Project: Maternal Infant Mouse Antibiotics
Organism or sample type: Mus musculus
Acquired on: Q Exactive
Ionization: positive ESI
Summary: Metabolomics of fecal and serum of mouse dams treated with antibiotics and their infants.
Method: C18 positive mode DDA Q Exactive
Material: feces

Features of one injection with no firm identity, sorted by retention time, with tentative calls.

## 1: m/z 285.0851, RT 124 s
70.0655 16 C4H8N+
72.0812 7 C4H10N+
83.0494 6 C5H7O+
84.0810 6 C5H10N+
86.0966 16
95.0493 3 C6H7O+
97.0649 3 C6H9O+
105.0338 5 C7H5O+
105.0701 5 C8H9+
107.0857 4 C8H11+
109.1011 3
116.0708 28 C5H10NO2+
120.0811 4 C8H10N+
121.0649 6 C8H9O+
123.0443 3 C7H7O2+
124.0758 5 C7H10NO+
125.0598 4 C7H9O2+
126.0916 5 C7H12NO+
130.0653 4 C9H8N+
137.0600 3 C8H9O2+
138.0529 4 C5H9NNaO2+
142.0325 5
143.1182 10
145.1014 4 C11H13+
153.0784 4 C8H11NO2+•
157.0612 10 C6H9N2O3+
163.0755 10 C10H11O2+
188.0683 23 C9H11NNaO2+ (C4H3NO2 lost)
197.0686 10 C10H10N2NaO+ (C3H4O3 lost)
197.1290 4
203.1071 3
225.0641 3 C11H10N2NaO2+ (C2H4O2 lost)
243.0742 7 C11H12N2NaO3+ (C2H2O lost)
267.1712 6
270.1705 4
285.0851 100 C13H14N2NaO4+ precursor
Best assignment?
C13H14N2NaO4+; most likely C13H14N2O4 as [M+Na]+. No structure assigned. Another ion of the same compound would help confirm this.

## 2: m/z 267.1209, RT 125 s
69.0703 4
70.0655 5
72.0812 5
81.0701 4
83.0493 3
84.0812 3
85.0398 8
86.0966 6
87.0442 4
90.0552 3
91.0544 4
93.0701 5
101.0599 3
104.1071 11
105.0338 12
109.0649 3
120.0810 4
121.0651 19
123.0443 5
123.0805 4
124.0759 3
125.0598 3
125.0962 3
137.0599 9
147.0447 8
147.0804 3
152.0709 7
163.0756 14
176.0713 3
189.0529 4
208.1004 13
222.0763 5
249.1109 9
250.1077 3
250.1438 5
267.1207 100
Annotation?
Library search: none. No confident formula. Neutral losses: H2O to 249.1109. Fragments with one fitting formula: 125.0962 C8H13O+, 125.0598 C7H9O2+, 124.0759 C7H10NO+, 123.0805 C8H11O+, 120.0810 C8H10N+, 109.0649 C7H9O+, 104.1071 C5H14NO+, 101.0599 C5H9O2+, 93.0701 C7H9+, 91.0544 C7H7+, 90.0552 C3H8NO2+, 87.0442 C4H7O2+, 86.0966 C5H12N+, 85.0398 C3H5N2O+, 84.0812 C5H10N+, 83.0493 C5H7O+, 81.0701 C6H9+, 72.0812 C4H10N+, 70.0655 C4H8N+, 69.0703 C5H9+. Often a marker: 120.0810 (phenylalanine immonium), 104.1071 (choline), 91.0544 (benzyl or tropylium); isomers are possible.

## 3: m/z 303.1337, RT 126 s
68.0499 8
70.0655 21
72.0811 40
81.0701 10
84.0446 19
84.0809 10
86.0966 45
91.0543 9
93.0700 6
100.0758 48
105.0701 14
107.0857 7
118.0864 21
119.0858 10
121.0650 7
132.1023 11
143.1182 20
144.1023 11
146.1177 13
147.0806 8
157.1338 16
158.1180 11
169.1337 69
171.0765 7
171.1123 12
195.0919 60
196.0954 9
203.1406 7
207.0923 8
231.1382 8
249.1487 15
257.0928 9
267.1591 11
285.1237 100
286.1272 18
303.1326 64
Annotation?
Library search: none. Ranked ion formulas (unconfirmed): C16H19N2O4+ 0.89. If right, neutral C16H18N2O4, [M+H]+. Under C16H19N2O4+: fragment formulas: 285.1237 C16H17N2O3+, 257.0928 C14H13N2O3+, 231.1382 C15H19O2+, 207.0923 C14H11N2+, 195.0919 C13H11N2+, 171.1123 C8H15N2O2+, 171.0765 C7H11N2O3+, 147.0806 C10H11O+, 144.1023 C7H14NO2+, 132.1023 C6H14NO2+, 121.0650 C8H9O+, 119.0858 C9H11+, 118.0864 C5H12NO2+, 107.0857 C8H11+, 105.0701 C8H9+, 100.0758 C5H10NO+, 93.0700 C7H9+, 91.0543 C7H7+, 86.0966 C5H12N+, 84.0809 C5H10N+, 84.0446 C4H6NO+, 81.0701 C6H9+, 72.0811 C4H10N+, 70.0655 C4H8N+, 68.0499 C4H6N+. Neutral losses: H2O to 285.1237.

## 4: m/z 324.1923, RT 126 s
70.0655 45 C4H8N+
81.0701 14 C6H9+
84.0810 41 C5H10N+
85.0650 9 C5H9O+
86.0967 26 C5H12N+
91.0543 9 C7H7+
93.0701 9 C7H9+
95.0856 12 C7H11+
100.0758 13 C5H10NO+
101.0598 17 C5H9O2+
107.0492 9 C7H7O+
116.0708 18 C5H10NO2+
118.0863 16 C5H12NO2+
121.0648 17 C8H9O+
121.0762 17 C7H9N2+
126.0224 10
130.0866 15 C6H12NO2+
131.0858 9 C10H11+
136.0759 17 C8H10NO+
137.0599 17 C8H9O2+
144.0810 13 C10H10N+
146.0604 40 C9H8NO+
147.0921 24 C9H11N2+
149.0712 11 C8H9N2O+
155.1182 33 C8H15N2O+
162.0549 9 C9H8NO2+
165.1026 37 C9H13N2O+
174.0553 11 C10H8NO2+
183.1131 33 C9H15N2O2+
211.0691 10
211.1075 17 C10H15N2O3+
218.1180 10 C13H16NO2+
225.1212 11
252.0690 41
307.1516 11
324.1923 100 C16H26N3O4+ precursor
Annotation?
Ion formula probably C16H26N3O4+. This scan alone may not settle the call.

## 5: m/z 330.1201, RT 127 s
70.0655 6 C4H8N+
86.0966 11
105.0574 8
120.0445 5 C7H6NO+
132.0446 89 C8H6NO+
133.0479 7
137.0473 6
149.0599 36 C9H9O2+
216.1136 4 C12H14N3O+
244.1084 35 C13H14N3O2+ (C2H2N2O2 lost)
245.1121 5
330.1201 100 C15H16N5O4+ precursor
Annotation?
Ion formula probably C15H16N5O4+.

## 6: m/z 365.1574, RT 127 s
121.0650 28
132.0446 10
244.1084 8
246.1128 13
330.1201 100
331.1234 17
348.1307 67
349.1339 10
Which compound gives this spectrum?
Composition C17H26NaO7+; not identified further. Another ion of the same compound would help confirm this.

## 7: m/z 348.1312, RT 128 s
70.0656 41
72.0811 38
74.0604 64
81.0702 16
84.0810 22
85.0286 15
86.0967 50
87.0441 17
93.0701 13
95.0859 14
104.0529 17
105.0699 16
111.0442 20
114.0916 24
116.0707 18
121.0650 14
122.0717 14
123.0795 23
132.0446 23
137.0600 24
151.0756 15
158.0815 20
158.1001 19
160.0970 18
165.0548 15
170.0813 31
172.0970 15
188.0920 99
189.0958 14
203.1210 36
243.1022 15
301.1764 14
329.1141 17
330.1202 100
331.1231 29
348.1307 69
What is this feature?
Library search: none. Ranked ion formulas (unconfirmed): C15H18N5O5+ 0.17. Neutral losses: H2O to 330.1202. Fragments with one fitting formula: 172.0970 C8H14NO3+, 170.0813 C8H12NO3+, 160.0970 C7H14NO3+, 158.0815 C7H12NO3+, 151.0756 C9H11O2+, 137.0600 C8H9O2+, 122.0717 C6H8N3+, 121.0650 C8H9O+, 116.0707 C5H10NO2+, 114.0916 C6H12NO+, 111.0442 C6H7O2+, 105.0699 C8H9+, 95.0859 C7H11+, 93.0701 C7H9+, 87.0441 C4H7O2+, 86.0967 C5H12N+, 85.0286 C4H5O2+, 84.0810 C5H10N+, 81.0702 C6H9+, 74.0604 C3H8NO+, 72.0811 C4H10N+, 70.0656 C4H8N+. Often a marker: 86.0967 (leucine or isoleucine immonium), 84.0810 (lysine or pipecolate immonium), 70.0656 (proline immonium); isomers are possible.

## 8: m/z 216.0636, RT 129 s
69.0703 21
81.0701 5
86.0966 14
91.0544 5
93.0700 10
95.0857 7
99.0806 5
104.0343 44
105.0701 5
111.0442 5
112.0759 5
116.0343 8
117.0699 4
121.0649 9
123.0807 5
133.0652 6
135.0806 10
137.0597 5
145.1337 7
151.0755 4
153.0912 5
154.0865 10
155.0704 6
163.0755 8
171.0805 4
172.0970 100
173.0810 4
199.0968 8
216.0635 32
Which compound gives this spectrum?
Composition C10H11NNaO3+; not identified further. Another ion of the same compound would help confirm this. Much of the strong signal is not assigned to this ion.

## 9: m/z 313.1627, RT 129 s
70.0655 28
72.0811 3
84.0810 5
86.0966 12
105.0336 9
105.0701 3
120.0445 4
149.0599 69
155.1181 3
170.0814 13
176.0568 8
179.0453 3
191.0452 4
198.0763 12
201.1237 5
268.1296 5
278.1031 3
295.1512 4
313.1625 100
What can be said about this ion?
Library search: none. No confident formula. Fragments with one fitting formula: 86.0966 C5H12N+, 84.0810 C5H10N+, 70.0655 C4H8N+. Often a marker: 86.0966 (leucine or isoleucine immonium), 70.0655 (proline immonium); isomers are possible.

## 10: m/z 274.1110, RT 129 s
67.0546 31 C5H7+
74.0604 11
79.0545 8 C6H7+
81.0701 8 C6H9+
85.0286 9 C4H5O2+
86.0966 18
91.0544 83 C7H7+
93.0700 22 C7H9+
103.0544 9 C8H7+
105.0701 100 C8H9+
106.0734 7
107.0493 8 C7H7O+
107.0856 10 C8H11+
109.0649 14 C7H9O+
119.0493 74 C8H7O+
123.0806 11 C8H11O+
126.0551 15
131.0493 14 C9H7O+
132.1021 9
133.0650 75 C9H9O+
135.0807 30 C9H11O+
137.0599 41 C8H9O2+
149.0963 7 C10H13O+
151.0756 99 C9H11O2+
152.0789 10
161.0599 49 C10H9O2+
179.0705 64 C10H11O3+ (C2H9NOS lost)
180.0736 7
182.1180 7 C10H16NO2+ (C2H4O2S lost)
193.1225 9 C12H17O2+ (H3NO2S lost)
197.0810 60 C10H13O4+ (C2H7NS lost)
198.0843 7
221.1175 9
257.0844 40 C12H17O4S+ (NH3 lost)
258.0876 7
274.1096 23 C12H20NO4S+ precursor
Which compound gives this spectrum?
Ion formula probably C12H20NO4S+.

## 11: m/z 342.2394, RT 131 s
70.0655 13 C4H8N+
86.0966 100 C5H12N+
87.1000 5
89.0598 5
105.0336 16 C7H5O+
116.0708 82 C5H10NO2+
163.0756 24 C10H11O2+
199.1806 55 C11H23N2O+
200.1841 7
227.1756 19 C12H23N2O2+
247.0526 7
294.0480 11
306.0481 15
Which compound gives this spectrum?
Tentatively Ile-Ile-Pro, CCC(C)C(N)C(=O)NC(C(=O)N1CCCC1C(=O)O)C(C)CC or a related isomer (C17H31N3O4, [M+H]+). Likely class: Carboxylic acids and derivatives.
Ranked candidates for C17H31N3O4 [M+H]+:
- Ile-Ile-Pro, CCC(C)C(N)C(=O)NC(C(=O)N1CCCC1C(=O)O)C(C)CC 0.25
- Ile-Leu-Pro, CCC(C)C(N)C(=O)NC(CC(C)C)C(=O)N1CCCC1C(=O)O 0.08
- Leu-Ile-Pro, CCC(C)C(NC(=O)C(N)CC(C)C)C(=O)N1CCCC1C(=O)O 0.05
- Leu-Leu-Pro, CC(C)CC(N)C(=O)NC(CC(C)C)C(=O)N1CCCC1C(=O)O 0.05
- none of these 0.57

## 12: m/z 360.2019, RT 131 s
60.0813 25 C3H10N+
70.0655 7 C4H8N+
72.0811 13 C4H10N+
79.0545 5 C6H7+
84.0810 5 C5H10N+
85.0286 87 C4H5O2+
86.0320 4
86.0966 12 C5H12N+
91.0543 7 C7H7+
93.0700 11 C7H9+
97.0650 9 C6H9O+
105.0337 22 C7H5O+
107.0858 4 C8H11+
109.1013 7 C8H13+
116.0708 8 C5H10NO2+
117.0701 8 C9H9+
119.0857 7 C9H11+
121.0650 8 C8H9O+
135.0807 24 C9H11O+
137.0963 4 C9H13O+
139.0755 23 C8H11O2+
144.1021 11 C7H14NO2+
145.0498 7 C6H9O4+
157.0862 4 C8H13O3+
163.0756 80 C10H11O2+
164.0788 8
181.0862 9 C10H13O3+
199.0968 6 C10H15O4+
215.1397 4
239.0914 4
243.1340 4
265.1075 12 C14H17O5+ (C3H13NO2 lost)
283.1183 4 C14H19O6+ (C3H11NO lost)
316.2125 4 C16H30NO5+ (CO2 lost)
360.2022 100 C17H30NO7+ precursor
Annotation?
A weak lead: CAR 10:2;O3, C17H29NO7, [M+H]+.

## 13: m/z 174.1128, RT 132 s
86.0966 100 C5H12N+ (C3H4O3 lost)
87.1000 6
128.1072 49 C7H14NO+ (CH2O2 lost)
132.1021 16 C6H14NO2+ (C2H2O lost)
Annotation?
Tentatively N-acetyl-l-leucine, CC(=O)NC(CC(C)C)C(=O)O or a related isomer (C8H15NO3, [M+H]+). Likely class: Carboxylic acids and derivatives.
Ranked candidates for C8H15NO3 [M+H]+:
- N-acetyl-l-leucine, CC(=O)NC(CC(C)C)C(=O)O 0.64
- N-Acetyl-allo-isoleucine, CCC(C)C(NC(C)=O)C(=O)O 0.06
- N-acetyl-d-norleucine, CCCCC(NC(C)=O)C(=O)O 0.06
- none of these 0.24

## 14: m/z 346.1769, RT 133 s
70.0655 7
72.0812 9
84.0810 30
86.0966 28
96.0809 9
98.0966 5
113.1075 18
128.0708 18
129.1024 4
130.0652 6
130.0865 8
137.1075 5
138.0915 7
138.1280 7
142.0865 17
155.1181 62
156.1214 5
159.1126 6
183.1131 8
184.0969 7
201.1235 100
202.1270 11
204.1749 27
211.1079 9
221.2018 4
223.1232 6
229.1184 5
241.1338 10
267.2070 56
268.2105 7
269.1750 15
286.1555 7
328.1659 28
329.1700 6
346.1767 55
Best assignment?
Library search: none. No confident formula. Neutral losses: H2O to 328.1659. Fragments with one fitting formula: 159.1126 C7H15N2O2+, 155.1181 C8H15N2O+, 142.0865 C7H12NO2+, 138.1280 C9H16N+, 138.0915 C8H12NO+, 130.0865 C6H12NO2+, 130.0652 C9H8N+, 128.0708 C6H10NO2+, 113.1075 C6H13N2+, 98.0966 C6H12N+, 96.0809 C6H10N+, 86.0966 C5H12N+, 84.0810 C5H10N+, 72.0812 C4H10N+, 70.0655 C4H8N+. Often a marker: 86.0966 (leucine or isoleucine immonium), 84.0810 (lysine or pipecolate immonium); isomers are possible.

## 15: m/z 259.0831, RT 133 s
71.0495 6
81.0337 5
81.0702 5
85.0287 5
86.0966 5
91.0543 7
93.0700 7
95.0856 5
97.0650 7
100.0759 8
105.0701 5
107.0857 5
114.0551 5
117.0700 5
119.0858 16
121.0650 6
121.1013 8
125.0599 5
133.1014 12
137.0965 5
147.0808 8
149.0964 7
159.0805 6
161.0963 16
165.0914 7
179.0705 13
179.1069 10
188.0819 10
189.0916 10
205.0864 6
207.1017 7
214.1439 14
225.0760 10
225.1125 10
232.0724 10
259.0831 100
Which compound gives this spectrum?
Composition C12H11N4O3+; not identified further. This scan alone may not settle the call.
